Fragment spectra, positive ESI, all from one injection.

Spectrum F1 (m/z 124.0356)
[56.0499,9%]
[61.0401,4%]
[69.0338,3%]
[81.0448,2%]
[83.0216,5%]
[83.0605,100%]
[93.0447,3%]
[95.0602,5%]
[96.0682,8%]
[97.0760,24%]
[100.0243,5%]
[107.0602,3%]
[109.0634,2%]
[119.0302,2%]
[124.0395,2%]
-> Low-mass fragments fit 56.0499 C3H6N+. Formula: undetermined. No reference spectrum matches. Retention time: 14 s.

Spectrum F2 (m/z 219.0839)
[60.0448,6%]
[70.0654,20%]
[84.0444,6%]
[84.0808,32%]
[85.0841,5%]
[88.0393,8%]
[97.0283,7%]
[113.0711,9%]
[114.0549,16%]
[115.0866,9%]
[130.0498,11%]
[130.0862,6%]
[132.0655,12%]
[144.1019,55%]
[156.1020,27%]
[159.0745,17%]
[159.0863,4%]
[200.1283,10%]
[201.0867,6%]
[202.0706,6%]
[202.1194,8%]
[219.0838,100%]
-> Low-mass fragments fit 115.0866 C5H11N2O+, 114.0549 C5H8NO2+, 113.0711 C5H9N2O+, 88.0393 C3H6NO2+, 84.0808 C5H10N+, 84.0444 C4H6NO+, 70.0654 C4H8N+, 60.0448 C2H6NO+. Formula: undetermined. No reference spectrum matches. Retention time: 20 s.

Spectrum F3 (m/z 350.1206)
[70.0655,2%] "C4H8N+"
[76.0216,5%]
[114.0661,22%]
[120.0807,12%] "C8H10N+"
[125.0706,4%]
[130.0497,8%] "C5H8NO3+"
[143.0316,17%] "C4H8NaO4+"
[166.0861,8%] "C9H12NO2+ (loss of C6H9NaO5)"
[167.0809,7%]
[174.0524,4%] "C8H9NNaO2+ (loss of C7H12O5)"
[185.0919,16%]
[188.0682,13%] "C9H11NNaO2+ (loss of C6H10O5)"
[201.0597,7%]
[202.0678,4%] "C6H13NNaO5+ (loss of C9H8O2)"
[229.0668,8%]
[230.0788,25%] "C11H13NNaO3+ (loss of C4H8O4)"
[252.0992,5%]
[270.1097,8%] "C14H17NNaO3+ (loss of CH4O4)"
[288.1194,4%] "C14H19NNaO4+ (loss of CH2O3)"
[314.0992,4%]
[332.1108,11%] "C15H19NNaO6+ (loss of H2O)"
[350.1212,100%] "C15H21NNaO7+ (precursor)"
-> Best ion formula, uncertain: C15H21NNaO7+. Retention time: 28 s.

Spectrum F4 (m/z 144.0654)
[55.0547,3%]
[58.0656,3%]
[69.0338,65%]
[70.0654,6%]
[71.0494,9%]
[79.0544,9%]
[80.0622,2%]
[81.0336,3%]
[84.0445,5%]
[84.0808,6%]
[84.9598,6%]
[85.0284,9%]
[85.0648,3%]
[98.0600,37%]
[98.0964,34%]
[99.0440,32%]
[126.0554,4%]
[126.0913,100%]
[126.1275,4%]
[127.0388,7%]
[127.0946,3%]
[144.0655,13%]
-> The ion is C6H10NO3+. Retention time: 29 s.

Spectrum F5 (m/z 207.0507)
[61.0110,4%]
[65.0059,6%] "CH5OS+ (loss of C7H10OS)"
[67.0545,3%]
[75.0265,13%] "C3H7S+ (loss of C5H8O2S)"
[79.0544,62%] "C6H7+ (loss of C2H8O2S2)"
[80.0621,31%]
[87.0263,22%] "C4H7S+ (loss of C4H8O2S)"
[95.0491,7%] "C6H7O+ (loss of C2H8OS2)"
[120.0807,8%]
[126.0495,3%]
[127.0576,2%]
[143.0525,100%] "C7H11OS+ (loss of CH4OS)"
[144.0559,4%]
[166.0860,2%]
-> C8H15O2S2+; most likely C8H14O2S2 as [M+H]+. No structure assigned. Retention time: 32 s.

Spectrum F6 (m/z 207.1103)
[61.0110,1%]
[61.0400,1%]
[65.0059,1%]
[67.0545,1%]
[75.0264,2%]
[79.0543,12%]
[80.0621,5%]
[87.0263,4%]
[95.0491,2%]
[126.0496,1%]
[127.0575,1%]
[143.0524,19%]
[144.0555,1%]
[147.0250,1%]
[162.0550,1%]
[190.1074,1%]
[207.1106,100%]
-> The ion is C9H16N2NaO2+. Another ion of the same compound would help confirm this. Retention time: 37 s.

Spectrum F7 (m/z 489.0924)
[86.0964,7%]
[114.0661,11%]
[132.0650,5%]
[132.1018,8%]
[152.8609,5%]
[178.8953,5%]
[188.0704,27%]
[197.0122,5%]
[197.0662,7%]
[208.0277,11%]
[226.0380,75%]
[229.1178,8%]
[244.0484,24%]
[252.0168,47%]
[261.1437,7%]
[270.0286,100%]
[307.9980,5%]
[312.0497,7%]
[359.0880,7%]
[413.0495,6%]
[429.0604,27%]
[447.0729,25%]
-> Low-mass fragments fit 132.1018 C6H14NO2+, 132.0650 C5H10NO3+, 114.0661 C4H8N3O+, 86.0964 C5H12N+. Formula: undetermined. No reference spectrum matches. Retention time: 46 s.

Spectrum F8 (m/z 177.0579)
[55.0548,8%] "C4H7+ (loss of C3H6O3S)"
[61.0401,15%]
[67.0545,50%] "C5H7+ (loss of C2H6O3S)"
[71.0494,31%] "C4H7O+ (loss of C3H6O2S)"
[81.0700,55%] "C6H9+ (loss of CH4O3S)"
[90.9477,32%]
[95.0491,78%] "C6H7O+ (loss of CH6O2S)"
[95.0856,14%] "C7H11+ (loss of H2O3S)"
[98.9864,13%]
[99.0804,100%] "C6H11O+ (loss of CH2O2S)"
[108.9583,13%]
[113.0597,22%] "C6H9O2+ (loss of CH4OS)"
[114.0371,14%]
[114.0914,25%]
[116.9972,30%]
[121.0284,65%]
[123.0801,10%]
[128.9505,9%]
[130.0651,53%]
[130.9739,11%]
[131.0688,13%]
[135.0076,43%]
-> C7H13O3S+; most likely C7H12O3S as [M+H]+. No structure assigned. Retention time: 50 s.

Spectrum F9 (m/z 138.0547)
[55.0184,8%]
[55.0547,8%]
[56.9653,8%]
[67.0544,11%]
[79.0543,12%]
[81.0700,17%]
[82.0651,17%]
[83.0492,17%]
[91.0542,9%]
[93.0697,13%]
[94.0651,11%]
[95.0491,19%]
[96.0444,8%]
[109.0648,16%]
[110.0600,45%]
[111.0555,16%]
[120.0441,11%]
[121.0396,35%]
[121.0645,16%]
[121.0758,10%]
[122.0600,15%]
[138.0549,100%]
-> The ion is C7H8NO2+. Retention time: 54 s.

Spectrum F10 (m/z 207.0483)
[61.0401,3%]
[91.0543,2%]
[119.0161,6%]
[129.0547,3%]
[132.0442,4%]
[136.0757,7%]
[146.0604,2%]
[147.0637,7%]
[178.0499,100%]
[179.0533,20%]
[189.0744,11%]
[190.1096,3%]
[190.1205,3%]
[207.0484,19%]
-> C10H8NO4+; most likely C10H7NO4 as [M+H]+. No structure assigned. The selected precursor is its M+1 isotope peak. Retention time: 64 s.

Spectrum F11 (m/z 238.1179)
[61.0401,27%]
[70.0655,15%] "C4H8N+ (loss of C7H8N2O3)"
[89.0597,12%]
[90.9476,21%]
[120.0806,21%] "C8H10N+ (loss of C3H6N2O3)"
[124.9771,13%]
[128.1071,12%] "C7H14NO+ (loss of C4H2N2O2)"
[133.0762,26%] "C8H9N2+ (loss of C3H7NO3)"
[134.9612,15%]
[148.9884,13%]
[149.9723,13%]
[150.1026,100%] "C8H12N3+ (loss of C3H4O3)"
[174.1274,15%]
[177.9673,67%]
[179.0815,64%] "C9H11N2O2+ (loss of C2H5NO)"
[192.1137,100%] "C10H14N3O+ (loss of CH2O2)"
[192.1382,17%]
[194.9940,14%]
[195.9778,23%]
[196.1081,48%] "C9H14N3O2+ (loss of C2H2O)"
[210.0045,48%]
[238.1183,30%] "C11H16N3O3+ (precursor)"
-> C11H16N3O3+; most likely C11H15N3O3 as [M+H]+. No structure assigned. Retention time: 68 s.

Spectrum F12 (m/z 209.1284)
[58.0656,6%] "C3H8N+ (loss of C8H9NO2)"
[61.0401,7%]
[70.0655,7%] "C4H8N+ (loss of C7H9NO2)"
[79.0544,5%] "C6H7+ (loss of C5H10N2O2)"
[88.9526,8%]
[96.0444,19%] "C5H6NO+ (loss of C6H11NO)"
[105.0335,8%] "C7H5O+ (loss of C4H12N2O)"
[121.0648,11%] "C8H9O+ (loss of C3H8N2O)"
[125.0709,63%] "C6H9N2O+ (loss of C5H8O)"
[135.0445,9%] "C8H7O2+ (loss of C3H10N2)"
[148.9875,6%]
[149.0599,10%] "C9H9O2+ (loss of C2H8N2)"
[149.1076,16%] "C9H13N2+ (loss of C2H4O2)"
[149.9720,11%]
[153.0661,10%] "C7H9N2O2+ (loss of C4H8)"
[158.9881,6%]
[163.0867,7%] "C9H11N2O+ (loss of C2H6O)"
[166.9963,12%]
[181.0976,6%] "C9H13N2O2+ (loss of C2H4)"
[186.9833,6%]
[190.1076,19%]
[209.1289,100%] "C11H17N2O2+ (precursor)"
-> Best ion formula, uncertain: C11H17N2O2+. Retention time: 68 s.

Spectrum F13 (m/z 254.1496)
[61.0401,12%]
[84.0807,10%] "C5H10N+ (loss of C7H10N2O3)"
[98.9866,11%]
[100.0758,4%]
[110.0713,100%] "C5H8N3+ (loss of C7H12O3)"
[116.9968,14%]
[132.9695,4%]
[135.0077,7%]
[150.0916,8%] "C9H12NO+ (loss of C3H8N2O2)"
[152.9740,30%]
[156.0770,85%] "C6H10N3O2+ (loss of C6H10O)"
[159.0188,20%]
[167.1180,8%] "C9H15N2O+ (loss of C3H5NO2)"
[169.1335,8%] "C9H17N2O+ (loss of C3H3NO2)"
[170.9843,17%]
[177.0296,34%]
[194.9957,19%]
[195.1127,11%] "C10H15N2O2+ (loss of C2H5NO)"
[208.0968,8%] "C11H14NO3+ (loss of CH6N2)"
[208.1451,12%] "C11H18N3O+ (loss of CH2O2)"
[209.1283,7%] "C11H17N2O2+ (loss of CH3NO)"
[236.1295,9%]
-> Likely 2-(hexanoylamino)-3-(1H-imidazol-5-yl)propanoic acid, CCCCCC(=O)NC(Cc1cnc[nH]1)C(=O)O or a close isomer (C12H19N3O3, [M+H]+). Class: Carboxylic acids and derivatives. Retention time: 70 s.
Structure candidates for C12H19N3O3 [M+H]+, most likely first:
  2-(hexanoylamino)-3-(1H-imidazol-5-yl)propanoic acid, CCCCCC(=O)NC(Cc1cnc[nH]1)C(=O)O: 23%
  not listed: 77%

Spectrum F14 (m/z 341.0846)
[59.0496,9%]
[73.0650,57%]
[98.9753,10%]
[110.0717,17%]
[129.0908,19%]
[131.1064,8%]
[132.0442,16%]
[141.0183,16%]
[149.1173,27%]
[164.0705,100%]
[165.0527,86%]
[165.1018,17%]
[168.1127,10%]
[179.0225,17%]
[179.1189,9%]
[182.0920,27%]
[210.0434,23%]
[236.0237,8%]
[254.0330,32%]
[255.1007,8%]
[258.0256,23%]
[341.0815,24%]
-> Precursor loses C6H8O6 to 165.0527. Low-mass fragments fit 141.0183 C6H5O4+, 131.1064 C7H15O2+, 129.0908 C7H13O2+, 73.0650 C4H9O+, 59.0496 C3H7O+. Formula: undetermined. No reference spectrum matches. Retention time: 84 s.

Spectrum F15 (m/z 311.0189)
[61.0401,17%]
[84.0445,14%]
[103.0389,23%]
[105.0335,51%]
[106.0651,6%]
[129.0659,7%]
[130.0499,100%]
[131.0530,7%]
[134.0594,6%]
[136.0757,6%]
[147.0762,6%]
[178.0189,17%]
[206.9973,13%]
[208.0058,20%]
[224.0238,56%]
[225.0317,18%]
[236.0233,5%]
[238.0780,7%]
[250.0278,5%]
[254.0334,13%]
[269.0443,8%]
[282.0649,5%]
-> Low-mass fragments fit 130.0499 C5H8NO3+, 129.0659 C5H9N2O2+, 106.0651 C7H8N+, 103.0389 C4H7O3+, 84.0445 C4H6NO+. Tentative formulas, best first: C8H13N2O7P2+ (80% of fragment height). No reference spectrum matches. Retention time: 85 s.

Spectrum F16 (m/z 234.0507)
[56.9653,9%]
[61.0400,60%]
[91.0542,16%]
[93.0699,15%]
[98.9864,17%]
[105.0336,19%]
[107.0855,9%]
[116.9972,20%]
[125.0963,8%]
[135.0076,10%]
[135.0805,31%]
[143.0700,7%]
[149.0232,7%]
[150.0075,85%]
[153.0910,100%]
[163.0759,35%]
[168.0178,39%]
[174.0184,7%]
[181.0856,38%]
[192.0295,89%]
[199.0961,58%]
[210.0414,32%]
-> Low-mass fragments fit 143.0700 C7H11O3+, 93.0699 C7H9+, 91.0542 C7H7+. Formula: undetermined. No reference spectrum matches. Retention time: 87 s.

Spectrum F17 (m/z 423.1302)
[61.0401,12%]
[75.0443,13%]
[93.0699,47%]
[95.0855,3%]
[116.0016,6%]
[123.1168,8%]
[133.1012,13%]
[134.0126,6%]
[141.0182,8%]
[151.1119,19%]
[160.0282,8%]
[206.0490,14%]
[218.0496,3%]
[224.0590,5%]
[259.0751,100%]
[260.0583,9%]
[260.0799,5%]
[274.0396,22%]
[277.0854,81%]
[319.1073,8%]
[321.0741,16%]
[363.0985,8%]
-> Low-mass fragments fit 151.1119 C10H15O+, 141.0182 C6H5O4+, 133.1012 C10H13+, 123.1168 C9H15+, 93.0699 C7H9+, 75.0443 C3H7O2+. Formula: undetermined. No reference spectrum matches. Retention time: 89 s.

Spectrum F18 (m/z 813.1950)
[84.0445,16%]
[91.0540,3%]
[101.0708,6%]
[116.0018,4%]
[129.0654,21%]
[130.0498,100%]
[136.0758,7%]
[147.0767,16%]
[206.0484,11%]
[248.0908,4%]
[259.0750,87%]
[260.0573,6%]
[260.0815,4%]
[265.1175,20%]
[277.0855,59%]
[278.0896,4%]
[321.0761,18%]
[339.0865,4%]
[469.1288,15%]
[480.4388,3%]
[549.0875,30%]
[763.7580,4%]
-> Low-mass fragments fit 147.0767 C5H11N2O3+, 136.0758 C8H10NO+, 130.0498 C5H8NO3+, 129.0654 C5H9N2O2+, 101.0708 C4H9N2O+, 84.0445 C4H6NO+. Formula: undetermined. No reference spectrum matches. Retention time: 93 s.

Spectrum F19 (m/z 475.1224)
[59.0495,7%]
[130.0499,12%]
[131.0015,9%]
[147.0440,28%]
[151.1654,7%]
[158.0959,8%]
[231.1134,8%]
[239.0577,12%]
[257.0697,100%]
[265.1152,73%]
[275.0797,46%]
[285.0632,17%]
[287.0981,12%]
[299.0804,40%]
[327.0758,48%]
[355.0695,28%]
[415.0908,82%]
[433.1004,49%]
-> Low-mass fragments fit 158.0959 C11H12N+, 130.0499 C5H8NO3+, 59.0495 C3H7O+. Formula: undetermined. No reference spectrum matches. Retention time: 105 s.

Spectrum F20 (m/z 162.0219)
[61.0401,5%]
[68.0498,7%] "C4H6N+ (loss of CH2O3S)"
[73.0109,100%] "C3H5S+ (loss of C2H3NO3)"
[74.0062,13%] "C2H4NS+ (loss of C3H4O3)"
[74.0239,12%] "C2H4NO2+ (loss of C3H4OS)"
[74.0603,6%] "C3H8NO+ (loss of C2O2S)"
[84.9598,21%]
[92.0164,5%] "C2H6NOS+ (loss of C3H2O2)"
[102.9702,6%]
[105.0335,15%]
[116.0165,52%] "C4H6NOS+ (loss of CH2O2)"
[116.9970,5%]
[120.0114,14%] "C3H6NO2S+ (loss of C2H2O)"
[120.0656,7%]
[120.9954,30%] "C3H5O3S+ (loss of C2H3N)"
[132.9695,21%]
[135.0076,9%]
[139.0294,12%]
[144.0656,5%]
[145.0318,35%]
[150.9801,10%]
[162.0220,40%] "C5H8NO3S+ (precursor)"
-> Best ion formula, uncertain: C5H8NO3S+. Possibly formed in the source. Retention time: 107 s.

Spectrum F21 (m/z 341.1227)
[59.0496,91%] "C3H7O+"
[67.0545,26%] "C5H7+"
[79.0544,70%] "C6H7+"
[85.0284,38%] "C4H5O2+"
[91.0542,44%] "C7H7+"
[93.0700,27%] "C7H9+"
[97.9913,19%]
[107.0491,75%] "C7H7O+"
[109.1012,100%] "C8H13+"
[116.0021,19%]
[119.0855,63%] "C9H11+"
[129.0909,26%] "C7H13O2+"
[134.0124,23%]
[137.0961,59%] "C9H13O+"
[141.0183,64%] "C6H5O4+"
[147.0808,36%] "C10H11O+ (loss of C6H10O7)"
[160.0284,15%]
[165.0912,74%] "C10H13O2+ (loss of C6H8O6)"
[237.0906,42%]
[255.1016,100%]
[273.1119,25%]
[341.1219,9%] "C16H21O8+ (precursor)"
-> The ion is C16H21O8+. Another ion of the same compound would help confirm this. Retention time: 111 s.

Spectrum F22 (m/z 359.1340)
[59.0496,71%] "C3H7O+"
[79.0544,38%] "C6H7+"
[85.0286,14%] "C4H5O2+"
[91.0542,11%] "C7H7+"
[93.0699,11%] "C7H9+"
[107.0492,48%] "C7H7O+"
[109.1012,68%] "C8H13+"
[111.0442,17%] "C6H7O2+"
[119.0854,27%] "C9H11+"
[121.0648,13%] "C8H9O+"
[137.0961,46%] "C9H13O+"
[140.0706,100%]
[141.0183,40%] "C6H5O4+"
[141.0742,9%]
[147.0804,13%] "C10H11O+"
[149.0598,77%] "C9H9O2+"
[165.0545,11%] "C9H9O3+ (loss of C7H14O6)"
[165.0910,79%] "C10H13O2+ (loss of C6H10O7)"
[167.0705,11%] "C9H11O3+ (loss of C7H12O6)"
[182.0813,71%]
[183.0656,22%] "C9H11O4+ (loss of C7H12O5)"
[183.1015,12%] "C10H15O3+ (loss of C6H8O6)"
-> The ion is C16H23O9+. Retention time: 111 s.

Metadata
Species: Homo sapiens
Mass spectrometer: Q Exactive
This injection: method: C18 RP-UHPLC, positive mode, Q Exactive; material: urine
Study: IIN - Seed Urine Data
Keywords: Urine, Diabetes, Human
MassIVE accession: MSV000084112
